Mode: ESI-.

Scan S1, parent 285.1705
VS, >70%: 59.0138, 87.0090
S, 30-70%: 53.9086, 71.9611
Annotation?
Best ion formula, uncertain: C15H25O5-. The spectrum may be mixed. tR 2.6 min. Energy setting: 30.
Peaks: 87.0090 = C3H3O3- | 59.0138 = C2H3O2-

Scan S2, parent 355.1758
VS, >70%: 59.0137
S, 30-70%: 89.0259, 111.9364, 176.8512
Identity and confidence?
Best ion formula, uncertain: C18H27O7-. The spectrum may be mixed. tR 2.6 min. Energy setting: 30.

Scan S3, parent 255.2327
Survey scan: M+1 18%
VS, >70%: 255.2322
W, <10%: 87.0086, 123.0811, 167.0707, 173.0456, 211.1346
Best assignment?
Best ion formula, uncertain: C16H31O2-. A better scan would help confirm this. tR 2.6 min. Energy setting: 30.

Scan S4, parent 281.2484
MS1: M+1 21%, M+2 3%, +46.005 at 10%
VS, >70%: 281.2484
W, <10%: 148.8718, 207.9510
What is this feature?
Best ion formula, uncertain: C18H33O2-. A better scan would help confirm this. tR 2.6 min. Energy setting: 30.

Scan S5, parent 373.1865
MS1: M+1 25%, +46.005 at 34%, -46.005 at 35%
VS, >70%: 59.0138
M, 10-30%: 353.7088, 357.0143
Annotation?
Best ion formula, uncertain: C18H29O8-. tR 2.6 min. Energy setting: 30.
Peaks: 59.0138 = C2H3O2-

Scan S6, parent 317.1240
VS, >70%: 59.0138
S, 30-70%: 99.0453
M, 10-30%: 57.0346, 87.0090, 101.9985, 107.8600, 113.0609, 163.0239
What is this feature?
Best ion formula, uncertain: C14H21O8-. The spectrum may be mixed. tR 2.6 min. Energy setting: 30.
Peaks: 163.0239 = C5H7O6- | 113.0609 = C6H9O2- | 99.0453 = C5H7O2- | 87.0090 = C3H3O3- | 59.0138 = C2H3O2- | 57.0346 = C3H5O-

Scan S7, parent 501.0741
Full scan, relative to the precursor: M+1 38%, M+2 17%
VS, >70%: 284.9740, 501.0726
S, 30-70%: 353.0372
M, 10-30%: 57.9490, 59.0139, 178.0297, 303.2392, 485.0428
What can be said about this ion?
Reads as metal adduct ion. tR 2.6 min. Energy setting: 30.

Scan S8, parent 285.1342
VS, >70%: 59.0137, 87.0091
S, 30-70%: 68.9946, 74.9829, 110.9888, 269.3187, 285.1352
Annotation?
Best ion formula, uncertain: C14H21O6-. A better scan would help confirm this. The spectrum may be mixed. tR 2.6 min. Energy setting: 30.

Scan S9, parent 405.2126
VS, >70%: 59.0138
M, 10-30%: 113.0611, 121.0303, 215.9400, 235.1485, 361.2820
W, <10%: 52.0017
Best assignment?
Best ion formula, uncertain: C19H33O9-. A better scan would help confirm this. The spectrum may be mixed. tR 2.6 min. Energy setting: 30.
Peaks: 121.0303 = C7H5O2- | 113.0611 = C6H9O2- | 59.0138 = C2H3O2-

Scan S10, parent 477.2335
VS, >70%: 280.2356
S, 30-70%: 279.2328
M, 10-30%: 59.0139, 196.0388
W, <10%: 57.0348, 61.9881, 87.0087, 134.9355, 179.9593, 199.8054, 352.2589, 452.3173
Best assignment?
Best ion formula, uncertain: C22H37O11-. A better scan would help confirm this. Much of the strong signal is not assigned to this ion. The spectrum may be mixed. tR 2.6 min. Energy setting: 30.

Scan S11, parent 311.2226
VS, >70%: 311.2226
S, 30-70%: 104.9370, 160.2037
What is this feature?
Best ion formula, uncertain: C18H31O4-. A better scan would help confirm this. The spectrum may be mixed. tR 2.6 min. Energy setting: 30.

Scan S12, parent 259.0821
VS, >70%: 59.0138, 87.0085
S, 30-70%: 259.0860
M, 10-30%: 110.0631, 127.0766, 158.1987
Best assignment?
Best ion formula, uncertain: C11H15O7-. The spectrum may be mixed. tR 2.6 min. Energy setting: 30.
Peaks: 127.0766 = C7H11O2- | 87.0085 = C3H3O3- | 59.0138 = C2H3O2-
Candidates for C11H16O7 [M-H]-, with the chance of each: CC(=O)C1(O)OC(C)C(O)(C(C)=O)C1(O)C(C)=O: 0.09 | CC(=O)OC1C(C)OC(O)(C(C)=O)C1(O)C(C)=O: 0.07 | 6-[hydroxy(2H-pyran-2-yl)methyl]oxane-2,3,4,5-tetrol, OC1OC(C(O)C2C=CC=CO2)C(O)C(O)C1O: 0.03 | other: 0.81

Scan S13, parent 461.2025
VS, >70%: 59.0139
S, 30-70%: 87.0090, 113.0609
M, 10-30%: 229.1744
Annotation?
Composition C21H33O11-; not identified further. A better scan would help confirm this. The spectrum may be mixed. tR 2.6 min. Energy setting: 30.
Peaks: 113.0609 = C6H9O2- | 87.0090 = C3H3O3- | 59.0139 = C2H3O2-

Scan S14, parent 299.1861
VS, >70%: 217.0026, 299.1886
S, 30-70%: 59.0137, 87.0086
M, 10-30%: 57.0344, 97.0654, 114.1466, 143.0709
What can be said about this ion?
Best ion formula, uncertain: C16H27O5-. A better scan would help confirm this. The spectrum may be mixed. tR 2.6 min. Energy setting: 30.
Peaks: 299.1886 = C16H27O5- (precursor) | 143.0709 = C7H11O3- | 97.0654 = C6H9O- | 87.0086 = C3H3O3- | 59.0137 = C2H3O2- | 57.0344 = C3H5O-

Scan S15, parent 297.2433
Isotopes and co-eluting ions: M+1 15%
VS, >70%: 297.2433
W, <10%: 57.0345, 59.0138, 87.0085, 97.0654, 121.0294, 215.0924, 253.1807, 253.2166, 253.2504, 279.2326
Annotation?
Likely formula C18H34O3 ([M-H]-, ion C18H33O3-). tR 2.6 min. Energy setting: 30.
Peaks: 297.2433 = C18H33O3- (precursor) | 279.2326 = C18H31O2- loss of H2O | 253.2166 = C16H29O2- loss of C2H4O | 253.1807 = C15H25O3- loss of C3H8 | 97.0654 = C6H9O- | 87.0085 = C3H3O3- | 59.0138 = C2H3O2- | 57.0345 = C3H5O-

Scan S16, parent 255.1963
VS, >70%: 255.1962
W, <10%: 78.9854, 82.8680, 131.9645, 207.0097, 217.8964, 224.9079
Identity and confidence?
Best ion formula, uncertain: C15H27O3-. The spectrum may be mixed. tR 2.6 min. Energy setting: 30.

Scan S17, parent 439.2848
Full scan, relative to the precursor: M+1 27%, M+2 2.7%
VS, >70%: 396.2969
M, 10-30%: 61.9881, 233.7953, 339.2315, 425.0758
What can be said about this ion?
Composition C28H39O4-; not identified further. A better scan would help confirm this. Much of the strong signal is not assigned to this ion. tR 2.7 min. Energy setting: 30.

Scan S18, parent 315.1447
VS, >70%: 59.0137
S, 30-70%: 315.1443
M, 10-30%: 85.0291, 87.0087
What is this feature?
Best ion formula, uncertain: C15H23O7-. tR 2.7 min. Energy setting: 30.
Peaks: 315.1443 = C15H23O7- (precursor) | 87.0087 = C3H3O3- | 85.0291 = C4H5O2- | 59.0137 = C2H3O2-

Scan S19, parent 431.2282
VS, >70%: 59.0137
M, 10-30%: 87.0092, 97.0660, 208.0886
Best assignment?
Composition C21H35O9-; not identified further. A better scan would help confirm this. The spectrum may be mixed. tR 2.7 min. Energy setting: 30.
Peaks: 208.0886 = C15H12O-• | 97.0660 = C6H9O- | 87.0092 = C3H3O3- | 59.0137 = C2H3O2-

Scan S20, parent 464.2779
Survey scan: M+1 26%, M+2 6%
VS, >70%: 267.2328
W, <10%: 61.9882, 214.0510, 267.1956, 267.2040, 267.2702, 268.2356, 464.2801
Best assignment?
Tentatively the lipid LPE 17:1 (C22H44NO7P, [M-H]-). tR 2.7 min. Energy setting: 30.
Peaks: 464.2801 = C22H43NO7P- (precursor) | 267.2328 = C17H31O2-

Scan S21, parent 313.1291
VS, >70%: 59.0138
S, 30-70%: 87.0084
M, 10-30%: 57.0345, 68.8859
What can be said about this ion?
Best ion formula, uncertain: C15H21O7-. A better scan would help confirm this. The spectrum may be mixed. tR 2.7 min. Energy setting: 30.
Peaks: 87.0084 = C3H3O3- | 59.0138 = C2H3O2- | 57.0345 = C3H5O-

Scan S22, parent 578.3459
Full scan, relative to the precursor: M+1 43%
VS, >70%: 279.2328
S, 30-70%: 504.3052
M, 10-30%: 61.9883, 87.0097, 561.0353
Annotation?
Best ion formula, uncertain: C28H53NO9P-. tR 2.7 min. Energy setting: 30.
Peaks: 279.2328 = C18H31O2-

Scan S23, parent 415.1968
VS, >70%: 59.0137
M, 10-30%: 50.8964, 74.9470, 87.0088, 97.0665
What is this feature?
Best ion formula, uncertain: C20H31O9-. The spectrum may be mixed. tR 2.7 min. Energy setting: 30.
Peaks: 97.0665 = C6H9O- | 87.0088 = C3H3O3- | 59.0137 = C2H3O2-

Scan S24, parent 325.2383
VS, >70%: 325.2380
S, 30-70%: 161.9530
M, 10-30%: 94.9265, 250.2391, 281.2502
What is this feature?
Best ion formula, uncertain: C19H33O4-. A better scan would help confirm this. The spectrum may be mixed. tR 2.7 min. Energy setting: 30.

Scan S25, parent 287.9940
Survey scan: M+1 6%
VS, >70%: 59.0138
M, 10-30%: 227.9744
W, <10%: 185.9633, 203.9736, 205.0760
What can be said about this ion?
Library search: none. Ranked ion formulas (unconfirmed): C8H8N3O5P2- (78% of fragment height). Mass differences fit C2H4O2 to 227.9744. tR 2.7 min. Energy setting: 30.

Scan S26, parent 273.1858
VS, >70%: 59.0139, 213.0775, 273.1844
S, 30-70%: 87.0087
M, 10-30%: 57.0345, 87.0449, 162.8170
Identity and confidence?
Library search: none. No formula scored well. The spectrum may be mixed. tR 2.7 min. Energy setting: 30.

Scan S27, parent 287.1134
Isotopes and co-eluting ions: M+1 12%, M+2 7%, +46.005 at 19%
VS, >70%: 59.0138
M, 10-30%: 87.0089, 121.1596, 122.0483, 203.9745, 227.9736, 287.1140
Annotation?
Best ion formula, uncertain: C13H19O7-. tR 2.7 min. Energy setting: 30.
Peaks: 287.1140 = C13H19O7- (precursor) | 87.0089 = C3H3O3- | 59.0138 = C2H3O2-

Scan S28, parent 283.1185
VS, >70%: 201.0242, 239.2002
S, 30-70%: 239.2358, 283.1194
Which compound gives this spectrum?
Best ion formula, uncertain: C14H19O6-. A better scan would help confirm this. The spectrum may be mixed. tR 2.7 min. Energy setting: 30.

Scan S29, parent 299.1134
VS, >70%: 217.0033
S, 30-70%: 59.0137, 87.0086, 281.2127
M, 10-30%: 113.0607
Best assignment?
Composition C14H19O7-; not identified further. Another ion of the same compound would help confirm this. The spectrum may be mixed. tR 2.7 min. Energy setting: 30.

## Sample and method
Species: Caenorhabditis elegans
Mass spectrometer: Thermo Orbitrap ID-X Tribrid
Study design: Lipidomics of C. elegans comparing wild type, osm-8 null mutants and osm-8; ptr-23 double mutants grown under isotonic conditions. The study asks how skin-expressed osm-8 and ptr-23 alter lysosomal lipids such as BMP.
This injection: genotype: osm-8(dr170) ptr-23(dr180) double mutant; method: negative mode lipidomics, C18; time: day 1 adult; material: whole worms (day 1 adults); medium: NGM plates with OP50, 51 mM NaCl
Data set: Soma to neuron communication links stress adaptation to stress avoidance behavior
